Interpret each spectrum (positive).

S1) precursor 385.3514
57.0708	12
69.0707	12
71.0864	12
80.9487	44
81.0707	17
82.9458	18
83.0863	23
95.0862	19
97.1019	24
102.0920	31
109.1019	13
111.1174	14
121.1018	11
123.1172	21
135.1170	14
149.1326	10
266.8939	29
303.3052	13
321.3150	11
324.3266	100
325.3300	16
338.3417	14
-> Ion formula probably C23H46NO3+. The selected precursor is its M+1 isotope peak. (p = 0.72). tR 117 s.

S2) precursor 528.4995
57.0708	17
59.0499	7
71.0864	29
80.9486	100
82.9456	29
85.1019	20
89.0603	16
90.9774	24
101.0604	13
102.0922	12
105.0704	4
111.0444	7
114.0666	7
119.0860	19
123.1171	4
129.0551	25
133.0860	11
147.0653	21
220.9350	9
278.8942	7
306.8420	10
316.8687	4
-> The ion is C32H66NO4+. Another ion of the same compound would help confirm this. (p = 0.91). tR 113 s.
Peaks: 57.0708 C4H9+; 59.0499 C3H7O+; 71.0864 C5H11+; 85.1019 C6H13+; 101.0604 C5H9O2+; 105.0704 C8H9+; 111.0444 C6H7O2+; 119.0860 C9H11+; 129.0551 C6H9O3+; 147.0653 C6H11O4+

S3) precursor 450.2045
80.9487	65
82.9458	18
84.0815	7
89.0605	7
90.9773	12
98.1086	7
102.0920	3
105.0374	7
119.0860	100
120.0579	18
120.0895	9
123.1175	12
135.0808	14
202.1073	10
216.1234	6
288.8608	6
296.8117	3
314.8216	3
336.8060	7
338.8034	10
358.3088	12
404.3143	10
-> Fragments with one fitting formula: 119.0860 C9H11+, 89.0605 C4H9O2+, 84.0815 C5H10N+. tR 111 s.

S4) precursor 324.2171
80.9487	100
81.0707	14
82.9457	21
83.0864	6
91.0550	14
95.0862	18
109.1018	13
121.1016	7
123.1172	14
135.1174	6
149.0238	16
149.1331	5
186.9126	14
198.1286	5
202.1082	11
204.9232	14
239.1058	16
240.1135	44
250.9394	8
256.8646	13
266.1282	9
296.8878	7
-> Ion formula probably C18H30NO4+. A better scan would help confirm this. Much of the strong signal is not assigned to this ion. tR 115 s.

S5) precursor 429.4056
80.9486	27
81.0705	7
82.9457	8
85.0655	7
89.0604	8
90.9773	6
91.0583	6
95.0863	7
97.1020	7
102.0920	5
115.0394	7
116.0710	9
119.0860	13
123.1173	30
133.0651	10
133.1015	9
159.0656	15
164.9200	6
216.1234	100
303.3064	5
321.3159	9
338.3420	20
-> Precursor loses C3H9NO2 to 338.3420. Fragments with one fitting formula: 133.1015 C10H13+, 119.0860 C9H11+, 116.0710 C5H10NO2+, 115.0394 C5H7O3+, 102.0920 C5H12NO+, 97.1020 C7H13+, 95.0863 C7H11+, 89.0604 C4H9O2+, 85.0655 C5H9O+, 81.0705 C6H9+. tR 115 s.

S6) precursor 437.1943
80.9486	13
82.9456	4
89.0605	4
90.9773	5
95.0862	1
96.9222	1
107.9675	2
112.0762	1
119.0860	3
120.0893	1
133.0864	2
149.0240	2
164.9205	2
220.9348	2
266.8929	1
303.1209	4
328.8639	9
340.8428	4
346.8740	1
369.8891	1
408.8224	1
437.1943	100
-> Ion formula probably C24H30NaO6+. A better scan would help confirm this. tR 119 s.

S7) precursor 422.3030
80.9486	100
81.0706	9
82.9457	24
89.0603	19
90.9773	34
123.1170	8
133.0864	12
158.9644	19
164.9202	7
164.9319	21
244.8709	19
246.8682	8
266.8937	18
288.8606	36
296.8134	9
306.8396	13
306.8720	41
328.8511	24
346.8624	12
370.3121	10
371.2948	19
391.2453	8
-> Fragments with one fitting formula: 89.0603 C4H9O2+, 81.0706 C6H9+. Commonly read as 89.0603 (polyethylene glycol unit), though other structures fit. tR 101 s.

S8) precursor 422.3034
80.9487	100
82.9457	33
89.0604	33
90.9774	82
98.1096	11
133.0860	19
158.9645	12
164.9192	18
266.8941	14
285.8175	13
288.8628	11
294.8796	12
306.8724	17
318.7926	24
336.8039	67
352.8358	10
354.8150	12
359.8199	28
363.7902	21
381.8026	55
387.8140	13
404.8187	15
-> Ion formula probably C23H45KNO3+. Another ion of the same compound would help confirm this. Much of the strong signal is not assigned to this ion. tR 112 s.

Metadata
Organism or sample type: Mus musculus
Acquired on: Q Exactive Plus
Study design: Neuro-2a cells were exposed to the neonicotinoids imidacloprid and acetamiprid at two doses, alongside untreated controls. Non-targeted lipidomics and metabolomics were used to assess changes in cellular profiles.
Treatment: imidacloprid
Material: cells
Strain: Neuro-2a
Study: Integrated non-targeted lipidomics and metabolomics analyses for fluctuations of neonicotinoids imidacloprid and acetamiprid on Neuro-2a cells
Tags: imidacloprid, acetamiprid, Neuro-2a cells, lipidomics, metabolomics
